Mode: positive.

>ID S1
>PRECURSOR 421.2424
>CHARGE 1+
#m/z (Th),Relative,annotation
120.0809,1.95,C8H10N+
129.1023,2.65,
138.0525,1.80,C5H9NNaO2+
166.0863,1.57,
211.1057,3.17,C8H16N2NaO3+
211.1442,10.69,C11H19N2O2+
213.1238,1.78,C10H17N2O3+
229.1338,2.37,C14H17N2O+
251.1370,1.56,
257.1288,1.65,
263.1391,3.74,C14H19N2O3+
308.1583,39.84,C13H23N3NaO4+
309.1620,3.21,
421.2425,100.00,C19H34N4NaO5+ (precursor)
//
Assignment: Ion C19H34N4NaO5+, likely [M+Na]+ of C19H34N4O5; structure open. tR 136 s.

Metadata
Source: Pseudomonas sp. OV529
Acquired on: Q Exactive
Study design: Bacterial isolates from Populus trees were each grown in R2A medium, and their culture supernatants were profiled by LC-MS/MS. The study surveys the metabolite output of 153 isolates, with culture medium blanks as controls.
This injection: extract: methanol-water (1:1); material: culture supernatant; method: C18 reverse phase, positive mode, Q Exactive; strain: Pseudomonas sp. OV529; medium: R2A
Dataset: Populus trees 153 microbial isolates
Keywords: Populus tree, Plant-microbiome
